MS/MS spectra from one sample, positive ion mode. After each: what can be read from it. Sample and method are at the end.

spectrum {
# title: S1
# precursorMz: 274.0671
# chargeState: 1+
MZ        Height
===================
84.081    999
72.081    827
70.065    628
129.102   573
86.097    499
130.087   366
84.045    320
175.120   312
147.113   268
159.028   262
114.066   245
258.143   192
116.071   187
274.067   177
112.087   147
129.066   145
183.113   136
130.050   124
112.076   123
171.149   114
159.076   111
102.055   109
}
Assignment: Small ions: 130.050 C5H8NO3+, 116.071 C5H10NO2+, 102.055 C4H8NO2+, 86.097 C5H12N+, 84.081 C5H10N+, 84.045 C4H6NO+, 72.081 C4H10N+, 70.065 C4H8N+. Commonly read as 86.097 (leucine or isoleucine immonium), 84.081 (lysine or pipecolate immonium), 84.045 (glutamate or glutamine fragment), though other structures fit. Tentative formulas, best first: C9H12N3O7+, score 0.29. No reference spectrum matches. Observed at 0.4 min.

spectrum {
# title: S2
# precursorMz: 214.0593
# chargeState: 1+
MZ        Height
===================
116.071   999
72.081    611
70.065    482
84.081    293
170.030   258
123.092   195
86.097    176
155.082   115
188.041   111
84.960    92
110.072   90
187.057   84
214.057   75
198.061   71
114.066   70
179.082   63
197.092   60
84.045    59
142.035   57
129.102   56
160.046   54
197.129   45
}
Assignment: [M+K]+ of C6H13N3O3, probably Citrulline, NC(=O)NCCCC(N)C(=O)O. A better scan would help confirm this. Observed at 0.4 min.
Structure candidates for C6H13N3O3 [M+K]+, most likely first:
  Citrulline, NC(=O)NCCCC(N)C(=O)O: 0.78
  not listed: 0.22
Peak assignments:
  m/z 70.065 C4H8N+ loss of C2H5KN2O3
  m/z 72.081 C4H10N+ loss of C2H3KN2O3
  m/z 84.045 C4H6NO+ loss of C2H7KN2O2
  m/z 84.081 C5H10N+ loss of CH3KN2O3
  m/z 86.097 C5H12N+ loss of CHKN2O3
  m/z 110.072 C5H8N3+ loss of CH5KO3
  m/z 114.066 C4H8N3O+ loss of C2H5KO2
  m/z 116.071 C5H10NO2+ from *CCCC(N)C(=O)O
  m/z 129.102 C6H13N2O+ loss of KNO2
  m/z 214.057 C6H13KN3O3+ precursor

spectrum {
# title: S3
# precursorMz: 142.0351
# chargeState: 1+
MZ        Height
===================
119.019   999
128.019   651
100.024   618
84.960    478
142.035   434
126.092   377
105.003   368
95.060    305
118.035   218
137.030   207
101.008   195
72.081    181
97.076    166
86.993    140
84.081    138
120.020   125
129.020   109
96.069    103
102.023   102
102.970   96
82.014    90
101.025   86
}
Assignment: Precursor loses C2H2O to 100.024. No formula scored well. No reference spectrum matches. Observed at 0.4 min.

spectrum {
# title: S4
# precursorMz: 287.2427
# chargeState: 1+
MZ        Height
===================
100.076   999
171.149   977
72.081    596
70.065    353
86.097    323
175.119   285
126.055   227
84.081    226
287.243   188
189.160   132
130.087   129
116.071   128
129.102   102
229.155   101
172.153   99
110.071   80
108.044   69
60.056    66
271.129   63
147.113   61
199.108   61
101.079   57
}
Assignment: Small ions: 116.071 C5H10NO2+, 86.097 C5H12N+, 84.081 C5H10N+, 72.081 C4H10N+, 70.065 C4H8N+. Commonly read as 86.097 (leucine or isoleucine immonium), 84.081 (lysine or pipecolate immonium), 70.065 (proline immonium), though other structures fit. Tentative formulas, best first: C14H31N4O2+, score 0.47. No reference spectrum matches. Observed at 0.4 min.

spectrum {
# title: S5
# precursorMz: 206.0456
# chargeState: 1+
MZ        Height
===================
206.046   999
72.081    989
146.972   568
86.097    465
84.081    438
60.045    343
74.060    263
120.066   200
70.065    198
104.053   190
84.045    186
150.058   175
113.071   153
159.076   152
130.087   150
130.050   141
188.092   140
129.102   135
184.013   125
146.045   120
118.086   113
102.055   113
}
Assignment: Tentatively choline sulfate, C[N+](C)(C)CCOS(=O)(=O)[O-] (C5H13NO4S, [M+Na]+). Observed at 0.4 min.
Structure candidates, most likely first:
  choline sulfate, C[N+](C)(C)CCOS(=O)(=O)[O-] as [M+Na]+: 0.58
  (2-hydroxy-2-sulfoethyl)-trimethylazanium, C[N+](C)(C)CC(O)S(=O)(=O)O as [M+Na]+: 0.04
  not listed: 0.38
Peak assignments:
  m/z 60.045 C2H6NO+ loss of C3H7NaO3S
  m/z 70.065 C4H8N+ loss of CH5NaO4S
  m/z 72.081 C4H10N+ loss of CH3NaO4S
  m/z 74.060 C3H8NO+ loss of C2H5NaO3S
  m/z 84.045 C4H6NO+ loss of CH7NaO3S
  m/z 84.081 C5H10N+ loss of H3NaO4S
  m/z 86.097 C5H12N+ loss of HNaO4S
  m/z 102.055 C4H8NO2+ loss of CH5NaO2S
  m/z 104.053 C4H10NS+ loss of CH3NaO4
  m/z 118.086 C5H12NO2+ loss of HNaO2S
  m/z 120.066 C4H10NO3+ loss of CH3NaOS
  m/z 130.050 C5H8NO3+ loss of H5NaOS
  m/z 146.972 C2H4NaO4S+ loss of C3H9N
  m/z 206.046 C5H13NNaO4S+ precursor

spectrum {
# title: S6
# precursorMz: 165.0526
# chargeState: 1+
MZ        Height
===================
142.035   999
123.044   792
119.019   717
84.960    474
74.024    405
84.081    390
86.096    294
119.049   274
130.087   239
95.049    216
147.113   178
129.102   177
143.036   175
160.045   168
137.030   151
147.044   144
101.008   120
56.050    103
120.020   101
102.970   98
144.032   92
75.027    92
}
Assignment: Small ions: 74.024 C2H4NO2+, 56.050 C3H6N+. No formula scored well. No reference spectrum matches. Observed at 0.4 min.

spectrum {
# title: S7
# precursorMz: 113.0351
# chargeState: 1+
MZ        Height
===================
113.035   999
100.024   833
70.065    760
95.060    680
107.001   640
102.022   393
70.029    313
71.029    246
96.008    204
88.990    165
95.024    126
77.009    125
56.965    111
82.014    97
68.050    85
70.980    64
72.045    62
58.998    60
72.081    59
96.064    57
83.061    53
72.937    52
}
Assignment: C4H5N2O2+; most likely C4H4N2O2 as [M+H]+. No structure assigned. Much of the strong signal is not assigned to this ion. Observed at 0.4 min.

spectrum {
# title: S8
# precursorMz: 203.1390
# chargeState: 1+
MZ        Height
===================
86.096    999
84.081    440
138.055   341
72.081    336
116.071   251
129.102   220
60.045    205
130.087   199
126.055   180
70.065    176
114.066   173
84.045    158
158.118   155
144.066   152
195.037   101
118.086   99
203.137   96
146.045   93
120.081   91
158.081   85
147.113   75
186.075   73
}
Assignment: C9H19N2O3+; most likely C9H18N2O3 as [M+H]+. No structure assigned. Observed at 0.4 min.
Peak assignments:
  m/z 60.045 C2H6NO+ loss of C7H13NO2
  m/z 70.065 C4H8N+ loss of C5H11NO3
  m/z 72.081 C4H10N+ loss of C5H9NO3
  m/z 84.045 C4H6NO+ loss of C5H13NO2
  m/z 84.081 C5H10N+ loss of C4H9NO3
  m/z 86.096 C5H12N+ loss of C4H7NO3
  m/z 116.071 C5H10NO2+ loss of C4H9NO
  m/z 118.086 C5H12NO2+ loss of C4H7NO
  m/z 120.081 C8H10N+ loss of CH9NO3
  m/z 126.055 C6H8NO2+ loss of C3H11NO
  m/z 129.102 C6H13N2O+ loss of C3H6O2
  m/z 130.087 C6H12NO2+ loss of C3H7NO
  m/z 144.066 C6H10NO3+ loss of C3H9N
  m/z 147.113 C6H15N2O2+ loss of C3H4O
  m/z 158.081 C7H12NO3+ loss of C2H7N
  m/z 158.118 C8H16NO2+ loss of CH3NO
  m/z 203.137 C9H19N2O3+ precursor

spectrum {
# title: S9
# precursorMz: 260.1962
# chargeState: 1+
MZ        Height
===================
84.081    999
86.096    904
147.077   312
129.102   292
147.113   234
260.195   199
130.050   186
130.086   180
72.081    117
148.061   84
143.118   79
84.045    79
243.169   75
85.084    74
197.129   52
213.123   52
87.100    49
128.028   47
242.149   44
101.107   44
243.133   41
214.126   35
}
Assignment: Likely H-Lys-Leu-OH, CC(C)CC(NC(=O)C(N)CCCCN)C(=O)O or a close isomer (C12H25N3O3, [M+H]+). Likely class: Carboxylic acids and derivatives. Observed at 0.4 min.
Structure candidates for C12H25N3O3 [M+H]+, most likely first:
  Lysyl-Isoleucine, CCC(C)C(NC(=O)C(N)CCCCN)C(=O)O: 0.09
  isoleucyl-lysine, CCC(C)C(N)C(=O)NC(CCCCN)C(=O)O: 0.05
  H-Lys-Leu-OH, CC(C)CC(NC(=O)C(N)CCCCN)C(=O)O: 0.05
  6-amino-2-(2-aminohexanoylamino)hexanoic acid, CCCCC(N)C(=O)NC(CCCCN)C(=O)O: 0.03
  not listed: 0.78
Peak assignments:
  m/z 72.081 C4H10N+ loss of C8H16N2O3
  m/z 84.045 C4H6NO+ loss of C8H20N2O2
  m/z 84.081 C5H10N+ loss of C7H16N2O3
  m/z 86.096 C5H12N+ loss of C7H14N2O3
  m/z 101.107 C5H13N2+ loss of C7H13NO3
  m/z 129.102 C6H13N2O+ loss of C6H13NO2
  m/z 130.050 C5H8NO3+ loss of C7H18N2
  m/z 130.086 C6H12NO2+ loss of C6H14N2O
  m/z 143.118 C7H15N2O+ loss of C5H11NO2
  m/z 147.077 C5H11N2O3+ loss of C7H15N
  m/z 147.113 C6H15N2O2+ loss of C6H11NO
  m/z 197.129 C10H17N2O2+ loss of C2H9NO
  m/z 243.169 C12H23N2O3+ loss of NH3
  m/z 260.195 C12H26N3O3+ precursor

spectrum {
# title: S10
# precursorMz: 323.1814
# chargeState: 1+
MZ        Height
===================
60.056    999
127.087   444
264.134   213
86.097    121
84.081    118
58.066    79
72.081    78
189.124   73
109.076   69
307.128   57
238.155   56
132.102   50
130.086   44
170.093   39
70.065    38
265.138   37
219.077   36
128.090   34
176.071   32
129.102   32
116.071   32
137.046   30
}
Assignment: Best ion formula, uncertain: C14H23N6O3+. Observed at 0.4 min.
Peak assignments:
  m/z 58.066 C3H8N+
  m/z 72.081 C4H10N+
  m/z 84.081 C5H10N+
  m/z 86.097 C5H12N+
  m/z 109.076 C6H9N2+
  m/z 127.087 C6H11N2O+ loss of C8H12N4O2
  m/z 130.086 C6H12NO2+ loss of C8H11N5O
  m/z 132.102 C6H14NO2+ loss of C8H9N5O
  m/z 189.124 C8H17N2O3+ loss of C6H6N4
  m/z 238.155 C12H20N3O2+ loss of C2H3N3O
  m/z 264.134 C13H18N3O3+ loss of CH5N3

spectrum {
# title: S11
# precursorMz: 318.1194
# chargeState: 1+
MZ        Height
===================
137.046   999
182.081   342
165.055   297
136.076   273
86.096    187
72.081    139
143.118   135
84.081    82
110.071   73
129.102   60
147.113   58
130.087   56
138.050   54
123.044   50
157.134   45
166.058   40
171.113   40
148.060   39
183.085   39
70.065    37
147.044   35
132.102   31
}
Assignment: Small ions: 86.096 C5H12N+, 84.081 C5H10N+, 72.081 C4H10N+. Commonly read as 86.096 (leucine or isoleucine immonium), though other structures fit. No formula scored well. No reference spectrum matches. Observed at 0.4 min.

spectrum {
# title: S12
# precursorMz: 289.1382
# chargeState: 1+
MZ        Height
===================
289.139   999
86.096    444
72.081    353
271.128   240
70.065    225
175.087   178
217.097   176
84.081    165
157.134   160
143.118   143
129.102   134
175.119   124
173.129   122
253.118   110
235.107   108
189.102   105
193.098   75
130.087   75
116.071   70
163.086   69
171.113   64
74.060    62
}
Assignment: C12H21N2O6+; most likely C12H20N2O6 as [M+H]+. No structure assigned. Observed at 0.4 min.
Peak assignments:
  m/z 70.065 C4H8N+
  m/z 72.081 C4H10N+
  m/z 74.060 C3H8NO+
  m/z 84.081 C5H10N+
  m/z 86.096 C5H12N+
  m/z 116.071 C5H10NO2+ loss of C7H11NO4
  m/z 129.102 C6H13N2O+ loss of C6H8O5
  m/z 130.087 C6H12NO2+ loss of C6H9NO4
  m/z 143.118 C7H15N2O+ loss of C5H6O5
  m/z 157.134 C8H17N2O+ loss of C4H4O5
  m/z 163.086 C9H11N2O+ loss of C3H10O5
  m/z 171.113 C8H15N2O2+ loss of C4H6O4
  m/z 173.129 C8H17N2O2+ loss of C4H4O4
  m/z 175.087 C10H11N2O+ loss of C2H10O5
  m/z 189.102 C11H13N2O+ loss of CH8O5
  m/z 193.098 C10H13N2O2+ loss of C2H8O4
  m/z 217.097 C12H13N2O2+ loss of H8O4
  m/z 235.107 C12H15N2O3+ loss of 3 H2O
  m/z 253.118 C12H17N2O4+ loss of 2 H2O
  m/z 271.128 C12H19N2O5+ loss of H2O
  m/z 289.139 C12H21N2O6+ precursor

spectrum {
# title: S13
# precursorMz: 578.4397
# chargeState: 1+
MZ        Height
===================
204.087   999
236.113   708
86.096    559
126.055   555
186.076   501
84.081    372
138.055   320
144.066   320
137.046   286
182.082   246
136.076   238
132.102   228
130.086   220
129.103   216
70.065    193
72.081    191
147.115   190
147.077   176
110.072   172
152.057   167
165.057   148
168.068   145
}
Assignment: Small ions: 144.066 C6H10NO3+, 86.096 C5H12N+, 84.081 C5H10N+, 72.081 C4H10N+, 70.065 C4H8N+. Commonly read as 86.096 (leucine or isoleucine immonium), 84.081 (lysine or pipecolate immonium), 70.065 (proline immonium), though other structures fit. No formula scored well. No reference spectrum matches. Observed at 0.5 min.

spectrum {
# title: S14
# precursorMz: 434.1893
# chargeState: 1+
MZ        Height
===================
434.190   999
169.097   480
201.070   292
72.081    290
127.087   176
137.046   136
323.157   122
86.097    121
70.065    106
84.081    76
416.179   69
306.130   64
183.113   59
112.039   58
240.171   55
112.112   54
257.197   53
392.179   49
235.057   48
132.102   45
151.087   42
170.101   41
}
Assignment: C17H32N5O4S2+; most likely C17H31N5O4S2 as [M+H]+. No structure assigned. Likely class: Carboxylic acids and derivatives. Observed at 0.5 min.
Peak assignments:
  m/z 70.065 C4H8N+
  m/z 72.081 C4H10N+
  m/z 84.081 C5H10N+
  m/z 86.097 C5H12N+
  m/z 112.039 C5H6NO2+
  m/z 112.112 C7H14N+
  m/z 127.087 C6H11N2O+
  m/z 132.102 C6H14NO2+
  m/z 151.087 C8H11N2O+
  m/z 169.097 C8H13N2O2+
  m/z 183.113 C9H15N2O2+
  m/z 240.171 C12H22N3O2+ loss of C5H10N2O2S2
  m/z 257.197 C12H25N4O2+ loss of C5H7NO2S2
  m/z 323.157 C12H27N4O2S2+ loss of C5H5NO2
  m/z 392.179 C15H30N5O3S2+ loss of C2H2O
  m/z 416.179 C17H30N5O3S2+ loss of H2O
  m/z 434.190 C17H32N5O4S2+ precursor

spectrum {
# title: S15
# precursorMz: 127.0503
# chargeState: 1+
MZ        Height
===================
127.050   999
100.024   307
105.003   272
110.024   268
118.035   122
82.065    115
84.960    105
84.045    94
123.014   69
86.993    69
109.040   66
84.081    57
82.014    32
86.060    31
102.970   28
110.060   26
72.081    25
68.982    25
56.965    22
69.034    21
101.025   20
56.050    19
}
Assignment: Ion formula C5H7N2O2+; adduct and structure open. A better scan would help confirm this. Observed at 0.5 min.

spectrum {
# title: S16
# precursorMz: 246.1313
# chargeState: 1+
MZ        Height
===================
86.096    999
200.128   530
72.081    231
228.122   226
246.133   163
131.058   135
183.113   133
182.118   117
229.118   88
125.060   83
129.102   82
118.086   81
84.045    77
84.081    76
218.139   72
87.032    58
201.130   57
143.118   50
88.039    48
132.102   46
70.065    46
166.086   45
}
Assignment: C11H20NO5+; most likely C11H19NO5 as [M+H]+. No structure assigned. Likely class: Carboxylic acids and derivatives. Observed at 0.5 min.
Peak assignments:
  m/z 70.065 C4H8N+ loss of C7H12O5
  m/z 72.081 C4H10N+ loss of C7H10O5
  m/z 84.045 C4H6NO+ loss of C7H14O4
  m/z 84.081 C5H10N+ loss of C6H10O5
  m/z 86.096 C5H12N+ loss of C6H8O5
  m/z 88.039 C3H6NO2+ loss of C8H14O3
  m/z 118.086 C5H12NO2+ loss of C6H8O3
  m/z 125.060 C7H9O2+ loss of C4H11NO3
  m/z 132.102 C6H14NO2+ loss of C5H6O3
  m/z 166.086 C9H12NO2+ loss of C2H8O3
  m/z 182.118 C10H16NO2+ loss of CH2O2 + H2O
  m/z 200.128 C10H18NO3+ loss of CH2O2
  m/z 218.139 C10H20NO4+ loss of CO
  m/z 228.122 C11H18NO4+ loss of H2O
  m/z 246.133 C11H20NO5+ precursor

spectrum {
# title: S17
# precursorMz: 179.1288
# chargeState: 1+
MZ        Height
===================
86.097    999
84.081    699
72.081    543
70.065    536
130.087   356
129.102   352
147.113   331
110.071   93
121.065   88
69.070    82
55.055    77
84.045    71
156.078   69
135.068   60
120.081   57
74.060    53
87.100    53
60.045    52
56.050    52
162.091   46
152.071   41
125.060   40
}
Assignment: Best ion formula, uncertain: C9H15N4+. This spectrum alone may not be enough to confirm it. Observed at 0.5 min.
Peak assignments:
  m/z 55.055 C4H7+ loss of C5H8N4
  m/z 56.050 C3H6N+ loss of C6H9N3
  m/z 69.070 C5H9+ loss of C4H6N4
  m/z 70.065 C4H8N+ loss of C5H7N3
  m/z 72.081 C4H10N+ loss of C5H5N3
  m/z 84.081 C5H10N+ loss of C4H5N3
  m/z 86.097 C5H12N+ loss of C4H3N3
  m/z 110.071 C5H8N3+ loss of C4H7N
  m/z 120.081 C8H10N+ loss of CH5N3
  m/z 135.068 C6H7N4+ loss of C3H8

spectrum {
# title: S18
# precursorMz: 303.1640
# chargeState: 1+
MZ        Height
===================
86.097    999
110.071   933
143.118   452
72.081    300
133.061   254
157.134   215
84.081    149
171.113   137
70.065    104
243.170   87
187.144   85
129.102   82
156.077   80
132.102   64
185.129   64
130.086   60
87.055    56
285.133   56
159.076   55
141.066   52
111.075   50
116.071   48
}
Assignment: C12H23N4O5+; most likely C12H22N4O5 as [M+H]+. No structure assigned. A better scan would help confirm this. Observed at 0.5 min.
Peak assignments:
  m/z 70.065 C4H8N+
  m/z 72.081 C4H10N+
  m/z 84.081 C5H10N+
  m/z 86.097 C5H12N+
  m/z 87.055 C3H7N2O+
  m/z 110.071 C5H8N3+ loss of C7H15NO5
  m/z 116.071 C5H10NO2+ loss of C7H13N3O3
  m/z 129.102 C6H13N2O+ loss of C6H10N2O4
  m/z 130.086 C6H12NO2+ loss of C6H11N3O3
  m/z 132.102 C6H14NO2+ loss of C6H9N3O3
  m/z 133.061 C4H9N2O3+ loss of C8H14N2O2
  m/z 141.066 C6H9N2O2+ loss of C6H14N2O3
  m/z 143.118 C7H15N2O+ loss of C5H8N2O4
  m/z 156.077 C6H10N3O2+ loss of C6H13NO3
  m/z 157.134 C8H17N2O+ loss of C4H6N2O4
  m/z 159.076 C6H11N2O3+ loss of C6H12N2O2
  m/z 171.113 C8H15N2O2+ loss of C4H8N2O3
  m/z 185.129 C9H17N2O2+ loss of C3H6N2O3
  m/z 187.144 C9H19N2O2+ loss of C3H4N2O3

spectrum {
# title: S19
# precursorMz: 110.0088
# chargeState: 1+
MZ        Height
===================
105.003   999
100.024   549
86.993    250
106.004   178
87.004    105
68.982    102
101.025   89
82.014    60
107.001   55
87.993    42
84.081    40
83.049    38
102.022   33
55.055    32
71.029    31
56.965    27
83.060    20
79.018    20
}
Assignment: Reads as magnesium adduct ion (MgC3H4NO2+). Observed at 0.5 min.

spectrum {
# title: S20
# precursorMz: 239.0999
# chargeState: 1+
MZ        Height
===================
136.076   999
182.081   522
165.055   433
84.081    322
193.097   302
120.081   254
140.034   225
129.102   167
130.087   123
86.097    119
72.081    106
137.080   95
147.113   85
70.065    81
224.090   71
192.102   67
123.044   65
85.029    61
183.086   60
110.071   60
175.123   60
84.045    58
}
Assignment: Likely Gly-Tyr, NCC(=O)NC(Cc1ccc(O)cc1)C(=O)O or a close isomer (C11H14N2O4, [M+H]+). Likely class: Carboxylic acids and derivatives. Observed at 0.5 min.
Structure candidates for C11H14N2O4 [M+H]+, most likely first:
  Gly-Tyr, NCC(=O)NC(Cc1ccc(O)cc1)C(=O)O: 0.89
  not listed: 0.11
Peak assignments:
  m/z 70.065 C4H8N+ loss of C7H7NO4
  m/z 72.081 C4H10N+ loss of C7H5NO4
  m/z 84.045 C4H6NO+ loss of C7H9NO3
  m/z 84.081 C5H10N+ loss of C6H5NO4
  m/z 85.029 C4H5O2+ loss of C7H10N2O2
  m/z 86.097 C5H12N+ loss of C6H3NO4
  m/z 120.081 C8H10N+ loss of C3H5NO4
  m/z 123.044 C7H7O2+ loss of C4H8N2O2
  m/z 130.087 C6H12NO2+ loss of C5H3NO2
  m/z 136.076 C8H10NO+ loss of C3H5NO3
  m/z 140.034 C6H6NO3+ loss of C5H9NO
  m/z 165.055 C9H9O3+ loss of C2H6N2O
  m/z 182.081 C9H12NO3+ loss of C2H3NO
  m/z 193.097 C10H13N2O2+ loss of CH2O2

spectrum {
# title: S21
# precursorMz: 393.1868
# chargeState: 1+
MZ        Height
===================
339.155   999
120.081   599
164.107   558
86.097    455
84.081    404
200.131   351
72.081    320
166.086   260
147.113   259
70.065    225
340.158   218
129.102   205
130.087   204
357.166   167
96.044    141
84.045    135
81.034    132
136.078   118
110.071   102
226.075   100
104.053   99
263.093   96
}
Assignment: C16H29N2O9+; most likely C16H28N2O9 as [M+H]+. No structure assigned. Observed at 0.5 min.
Peak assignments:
  m/z 70.065 C4H8N+
  m/z 72.081 C4H10N+
  m/z 81.034 C5H5O+
  m/z 84.045 C4H6NO+
  m/z 84.081 C5H10N+
  m/z 86.097 C5H12N+
  m/z 96.044 C5H6NO+
  m/z 120.081 C8H10N+
  m/z 129.102 C6H13N2O+
  m/z 130.087 C6H12NO2+
  m/z 147.113 C6H15N2O2+
  m/z 164.107 C10H14NO+
  m/z 166.086 C9H12NO2+
  m/z 263.093 C14H15O5+ loss of C2H14N2O4
  m/z 339.155 C16H23N2O6+ loss of 3 H2O
  m/z 357.166 C16H25N2O7+ loss of 2 H2O

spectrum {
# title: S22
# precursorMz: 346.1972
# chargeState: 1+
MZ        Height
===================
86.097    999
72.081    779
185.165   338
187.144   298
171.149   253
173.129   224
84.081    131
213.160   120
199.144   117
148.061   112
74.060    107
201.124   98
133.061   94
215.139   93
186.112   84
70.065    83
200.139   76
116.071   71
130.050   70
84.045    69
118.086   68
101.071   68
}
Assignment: C15H28N3O6+; most likely C15H27N3O6 as [M+H]+. No structure assigned. Likely class: Polypeptides. Observed at 0.5 min.
Peak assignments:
  m/z 70.065 C4H8N+
  m/z 72.081 C4H10N+
  m/z 74.060 C3H8NO+
  m/z 84.045 C4H6NO+
  m/z 84.081 C5H10N+
  m/z 86.097 C5H12N+
  m/z 101.071 C4H9N2O+
  m/z 116.071 C5H10NO2+
  m/z 118.086 C5H12NO2+
  m/z 130.050 C5H8NO3+
  m/z 133.061 C4H9N2O3+
  m/z 148.061 C5H10NO4+ loss of C10H18N2O2
  m/z 171.149 C9H19N2O+ loss of C6H9NO5
  m/z 173.129 C8H17N2O2+ loss of C7H11NO4
  m/z 185.165 C10H21N2O+ loss of C5H7NO5
  m/z 186.112 C9H16NO3+ loss of C6H12N2O3
  m/z 187.144 C9H19N2O2+ loss of C6H9NO4
  m/z 199.144 C10H19N2O2+ loss of C5H9NO4
  m/z 200.139 C9H18N3O2+ loss of C6H10O4
  m/z 201.124 C9H17N2O3+ loss of C6H11NO3
  m/z 213.160 C11H21N2O2+ loss of C4H7NO4
  m/z 215.139 C10H19N2O3+ loss of C5H9NO3

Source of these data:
Organism or sample type: Mus musculus
Acquired on: Q-Exactive
Preparation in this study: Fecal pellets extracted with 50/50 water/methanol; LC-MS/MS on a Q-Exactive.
Extract: 50/50 water/methanol
Genotype: LDLR knockout
Time: collection 1
Medium: high-fat diet
Material: feces
Treatment: room air control
Latitude and longitude as deposited: 32.84 N, 117.26 W
Setting: On counter
Dose: 8 weeks
Cage: 4
Data set: Mouse Fecal Metabolites
